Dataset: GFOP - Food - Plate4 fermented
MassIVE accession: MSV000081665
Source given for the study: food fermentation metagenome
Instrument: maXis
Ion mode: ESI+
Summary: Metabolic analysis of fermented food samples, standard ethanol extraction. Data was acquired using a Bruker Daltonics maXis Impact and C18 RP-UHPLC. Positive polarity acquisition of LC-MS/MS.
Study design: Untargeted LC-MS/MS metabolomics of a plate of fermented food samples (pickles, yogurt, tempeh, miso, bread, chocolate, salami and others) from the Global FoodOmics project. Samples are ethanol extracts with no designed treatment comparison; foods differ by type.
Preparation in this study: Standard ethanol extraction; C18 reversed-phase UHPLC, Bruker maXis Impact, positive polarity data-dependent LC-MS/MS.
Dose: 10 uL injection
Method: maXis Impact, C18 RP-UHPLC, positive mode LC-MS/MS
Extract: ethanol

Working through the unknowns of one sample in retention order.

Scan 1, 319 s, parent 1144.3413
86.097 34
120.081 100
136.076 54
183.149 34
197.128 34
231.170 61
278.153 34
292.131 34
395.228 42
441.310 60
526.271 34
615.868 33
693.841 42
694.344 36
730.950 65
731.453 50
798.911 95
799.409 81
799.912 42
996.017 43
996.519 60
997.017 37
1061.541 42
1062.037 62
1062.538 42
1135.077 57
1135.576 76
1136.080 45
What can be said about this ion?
By mass alone: 120.081 C8H10N+, 86.097 C5H12N+. Possible markers: 120.081 (phenylalanine immonium), 86.097 (leucine or isoleucine immonium).

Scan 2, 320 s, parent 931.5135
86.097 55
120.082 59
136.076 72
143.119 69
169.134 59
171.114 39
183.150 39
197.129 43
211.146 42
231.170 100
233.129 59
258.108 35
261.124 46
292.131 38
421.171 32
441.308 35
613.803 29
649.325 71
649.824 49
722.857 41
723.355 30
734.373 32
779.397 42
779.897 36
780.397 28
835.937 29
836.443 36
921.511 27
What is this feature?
By mass alone: 143.119 C7H15N2O+, 120.082 C8H10N+, 86.097 C5H12N+. Possible markers: 120.082 (phenylalanine immonium), 86.097 (leucine or isoleucine immonium).

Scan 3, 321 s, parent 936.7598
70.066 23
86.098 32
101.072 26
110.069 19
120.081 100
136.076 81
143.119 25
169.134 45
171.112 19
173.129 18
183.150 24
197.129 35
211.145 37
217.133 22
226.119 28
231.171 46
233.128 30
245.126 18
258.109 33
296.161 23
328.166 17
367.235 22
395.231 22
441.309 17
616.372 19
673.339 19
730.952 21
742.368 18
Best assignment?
By mass alone: 143.119 C7H15N2O+, 120.081 C8H10N+, 101.072 C4H9N2O+. Possible markers: 120.081 (phenylalanine immonium).

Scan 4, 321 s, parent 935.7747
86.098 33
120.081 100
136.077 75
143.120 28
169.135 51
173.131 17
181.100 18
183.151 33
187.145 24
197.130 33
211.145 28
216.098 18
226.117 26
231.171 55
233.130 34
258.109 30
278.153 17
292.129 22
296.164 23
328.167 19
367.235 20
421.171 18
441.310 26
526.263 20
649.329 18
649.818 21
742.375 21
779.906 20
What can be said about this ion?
By mass alone: 169.135 C9H17N2O+, 136.077 C8H10NO+, 120.081 C8H10N+. Possible markers: 136.077 (tyrosine immonium), 120.081 (phenylalanine immonium).

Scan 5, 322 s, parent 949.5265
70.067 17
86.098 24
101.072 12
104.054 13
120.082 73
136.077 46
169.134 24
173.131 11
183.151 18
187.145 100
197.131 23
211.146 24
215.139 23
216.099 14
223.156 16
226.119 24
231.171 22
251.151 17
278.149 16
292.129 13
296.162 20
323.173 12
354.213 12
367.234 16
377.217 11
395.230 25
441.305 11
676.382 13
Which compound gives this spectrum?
By mass alone: 136.077 C8H10NO+, 120.082 C8H10N+, 101.072 C4H9N2O+, 86.098 C5H12N+. Possible markers: 136.077 (tyrosine immonium), 120.082 (phenylalanine immonium), 86.098 (leucine or isoleucine immonium).

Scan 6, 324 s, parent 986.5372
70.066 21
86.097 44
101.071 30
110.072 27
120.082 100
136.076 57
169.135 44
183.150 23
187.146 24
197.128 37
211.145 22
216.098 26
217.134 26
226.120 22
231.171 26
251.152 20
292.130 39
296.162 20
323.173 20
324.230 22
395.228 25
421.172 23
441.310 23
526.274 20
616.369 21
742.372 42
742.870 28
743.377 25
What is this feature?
By mass alone: 169.135 C9H17N2O+, 120.082 C8H10N+, 110.072 C5H8N3+, 101.071 C4H9N2O+, 86.097 C5H12N+, 70.066 C4H8N+. Possible markers: 120.082 (phenylalanine immonium), 110.072 (histidine immonium), 86.097 (leucine or isoleucine immonium).

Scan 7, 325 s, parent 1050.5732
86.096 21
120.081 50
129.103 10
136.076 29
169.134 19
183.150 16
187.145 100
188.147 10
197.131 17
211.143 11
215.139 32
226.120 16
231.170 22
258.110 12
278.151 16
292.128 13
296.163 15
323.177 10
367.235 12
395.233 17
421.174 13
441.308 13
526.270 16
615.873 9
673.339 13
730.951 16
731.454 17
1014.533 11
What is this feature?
By mass alone: 129.103 C6H13N2O+, 120.081 C8H10N+, 86.096 C5H12N+. Possible markers: 120.081 (phenylalanine immonium), 86.096 (leucine or isoleucine immonium).

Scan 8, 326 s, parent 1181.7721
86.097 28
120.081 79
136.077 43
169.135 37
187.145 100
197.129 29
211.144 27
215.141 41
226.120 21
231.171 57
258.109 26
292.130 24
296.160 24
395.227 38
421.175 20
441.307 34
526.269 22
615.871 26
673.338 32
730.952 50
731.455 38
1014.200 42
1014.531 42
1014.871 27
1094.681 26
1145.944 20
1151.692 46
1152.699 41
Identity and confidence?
By mass alone: 169.135 C9H17N2O+, 136.077 C8H10NO+, 120.081 C8H10N+, 86.097 C5H12N+. Possible markers: 136.077 (tyrosine immonium), 120.081 (phenylalanine immonium), 86.097 (leucine or isoleucine immonium).

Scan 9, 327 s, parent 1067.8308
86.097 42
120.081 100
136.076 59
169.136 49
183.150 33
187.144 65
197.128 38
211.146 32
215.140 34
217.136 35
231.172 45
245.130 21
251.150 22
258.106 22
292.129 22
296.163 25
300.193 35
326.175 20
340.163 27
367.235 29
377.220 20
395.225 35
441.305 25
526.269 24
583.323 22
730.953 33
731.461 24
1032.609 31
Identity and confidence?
By mass alone: 136.076 C8H10NO+, 120.081 C8H10N+, 86.097 C5H12N+. Possible markers: 136.076 (tyrosine immonium), 120.081 (phenylalanine immonium), 86.097 (leucine or isoleucine immonium).

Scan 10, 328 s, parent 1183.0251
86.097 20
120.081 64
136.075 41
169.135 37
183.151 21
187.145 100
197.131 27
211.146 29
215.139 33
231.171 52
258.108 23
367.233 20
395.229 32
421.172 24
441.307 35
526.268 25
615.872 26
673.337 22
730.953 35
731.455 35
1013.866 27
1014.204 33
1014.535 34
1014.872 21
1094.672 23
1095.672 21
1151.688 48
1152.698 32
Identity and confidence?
By mass alone: 169.135 C9H17N2O+, 120.081 C8H10N+, 86.097 C5H12N+. Possible markers: 120.081 (phenylalanine immonium), 86.097 (leucine or isoleucine immonium).

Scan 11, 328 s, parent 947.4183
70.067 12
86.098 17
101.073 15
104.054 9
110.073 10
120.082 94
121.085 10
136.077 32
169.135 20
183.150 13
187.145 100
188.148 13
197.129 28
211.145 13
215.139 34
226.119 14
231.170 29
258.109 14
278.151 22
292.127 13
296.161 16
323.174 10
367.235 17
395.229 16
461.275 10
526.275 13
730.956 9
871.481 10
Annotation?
By mass alone: 136.077 C8H10NO+, 120.082 C8H10N+. Possible markers: 136.077 (tyrosine immonium), 120.082 (phenylalanine immonium).

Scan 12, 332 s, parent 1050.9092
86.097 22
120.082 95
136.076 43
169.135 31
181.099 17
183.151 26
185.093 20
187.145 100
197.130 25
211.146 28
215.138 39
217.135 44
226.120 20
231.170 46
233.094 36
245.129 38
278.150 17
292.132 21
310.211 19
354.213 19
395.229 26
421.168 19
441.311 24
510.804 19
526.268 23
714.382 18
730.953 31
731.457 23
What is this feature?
By mass alone: 169.135 C9H17N2O+, 136.076 C8H10NO+, 120.082 C8H10N+, 86.097 C5H12N+. Possible markers: 136.076 (tyrosine immonium), 120.082 (phenylalanine immonium), 86.097 (leucine or isoleucine immonium).

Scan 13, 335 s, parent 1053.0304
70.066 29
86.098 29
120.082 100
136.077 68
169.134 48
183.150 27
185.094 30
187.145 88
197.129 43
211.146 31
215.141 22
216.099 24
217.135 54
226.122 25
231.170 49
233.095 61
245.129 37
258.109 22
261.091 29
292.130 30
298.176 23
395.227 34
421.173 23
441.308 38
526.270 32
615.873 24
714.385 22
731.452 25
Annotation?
By mass alone: 136.077 C8H10NO+, 120.082 C8H10N+. Possible markers: 136.077 (tyrosine immonium), 120.082 (phenylalanine immonium).

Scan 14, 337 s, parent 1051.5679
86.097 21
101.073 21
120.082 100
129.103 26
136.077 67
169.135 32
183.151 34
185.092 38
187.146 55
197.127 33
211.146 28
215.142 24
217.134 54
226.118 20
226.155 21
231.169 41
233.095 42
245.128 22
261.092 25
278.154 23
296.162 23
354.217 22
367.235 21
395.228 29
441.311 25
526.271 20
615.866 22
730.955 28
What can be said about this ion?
By mass alone: 169.135 C9H17N2O+, 136.077 C8H10NO+, 129.103 C6H13N2O+, 120.082 C8H10N+, 86.097 C5H12N+. Possible markers: 136.077 (tyrosine immonium), 120.082 (phenylalanine immonium), 86.097 (leucine or isoleucine immonium).

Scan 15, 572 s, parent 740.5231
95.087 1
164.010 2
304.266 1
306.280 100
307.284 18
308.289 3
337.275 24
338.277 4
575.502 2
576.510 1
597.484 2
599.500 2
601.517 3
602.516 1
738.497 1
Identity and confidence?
[M+H]+ of C41H74NO8P; probably LNAPE 18:2/N-18:2, CCCCCC=CCC=CCCCCCCCC(=O)NCCOP(=O)(O)OCC(O)COC(=O)CCCCCCCC=CCC=CCCCCC or a near isomer. Likely class: Glycerophospholipids.
Fragment ions: m/z 337.275 C21H37O3+; m/z 306.280 C20H36NO+
Ranked candidates for C41H74NO8P [M+H]+: LNAPE 18:2/N-18:2, CCCCCC=CCC=CCCCCCCCC(=O)NCCOP(=O)(O)OCC(O)COC(=O)CCCCCCCC=CCC=CCCCCC, p=0.73; other, p=0.27

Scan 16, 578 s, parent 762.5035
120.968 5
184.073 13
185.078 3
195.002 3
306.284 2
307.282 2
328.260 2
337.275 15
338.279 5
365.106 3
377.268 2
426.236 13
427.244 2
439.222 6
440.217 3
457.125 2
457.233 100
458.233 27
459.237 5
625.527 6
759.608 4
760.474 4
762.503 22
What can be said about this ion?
[M+Na]+ of C41H74NO8P; a weak lead is LNAPE 18:2/N-18:2, CCCCCC=CCC=CCCCCCCCC(=O)NCCOP(=O)(O)OCC(O)COC(=O)CCCCCCCC=CCC=CCCCCC or something close to it. Likely class: Glycerophospholipids.
Fragment ions: m/z 762.503 C41H74NNaO8P+ (precursor); m/z 458.233 C22H37NO7P+; m/z 457.233 C21H39NaO7P+; m/z 337.275 C21H37O3+; m/z 184.073 C9H12O4+•; m/z 120.968 C2H2O4P+
Ranked candidates for C41H74NO8P [M+Na]+: LNAPE 18:2/N-18:2, CCCCCC=CCC=CCCCCCCCC(=O)NCCOP(=O)(O)OCC(O)COC(=O)CCCCCCCC=CCC=CCCCCC, p=0.67; other, p=0.33

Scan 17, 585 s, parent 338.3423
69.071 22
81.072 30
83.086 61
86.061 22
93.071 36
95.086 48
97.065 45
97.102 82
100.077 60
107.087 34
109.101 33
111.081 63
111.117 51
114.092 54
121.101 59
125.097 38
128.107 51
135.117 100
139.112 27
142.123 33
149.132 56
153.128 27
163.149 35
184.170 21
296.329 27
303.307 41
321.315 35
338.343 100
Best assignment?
Likely formula C22H43NO ([M+H]+, ion C22H44NO+). Likely class: Fatty Acyls.
Fragment ions: m/z 338.343 C22H44NO+ (precursor); m/z 321.315 C22H41O+ loss of NH3; m/z 303.307 C22H39+ loss of H2O + NH3; m/z 184.170 C11H22NO+; m/z 163.149 C12H19+; m/z 153.128 C10H17O+; m/z 142.123 C8H16NO+; m/z 139.112 C9H15O+; m/z 135.117 C10H15+; m/z 128.107 C7H14NO+; m/z 125.097 C8H13O+; m/z 121.101 C9H13+; m/z 114.092 C6H12NO+; m/z 111.117 C8H15+; m/z 111.081 C7H11O+; m/z 109.101 C8H13+; m/z 107.087 C8H11+; m/z 100.077 C5H10NO+; m/z 97.102 C7H13+; m/z 97.065 C6H9O+; m/z 95.086 C7H11+; m/z 86.061 C4H8NO+; m/z 83.086 C6H11+

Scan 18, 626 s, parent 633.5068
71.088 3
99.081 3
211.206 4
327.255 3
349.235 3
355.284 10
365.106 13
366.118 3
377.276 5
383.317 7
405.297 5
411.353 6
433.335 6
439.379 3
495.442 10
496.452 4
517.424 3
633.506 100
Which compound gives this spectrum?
The ion is C37H70NaO6+. Likely class: Glycerolipids.
Fragment ions: m/z 633.506 C37H70NaO6+ (precursor); m/z 517.424 C31H58NaO4+; m/z 355.284 C19H40NaO4+; m/z 349.235 C19H34NaO4+; m/z 327.255 C19H35O4+; m/z 211.206 C14H27O+; m/z 99.081 C6H11O+

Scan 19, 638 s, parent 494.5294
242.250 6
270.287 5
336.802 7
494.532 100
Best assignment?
Ion formula probably C33H68NO+. A better scan would help confirm this.
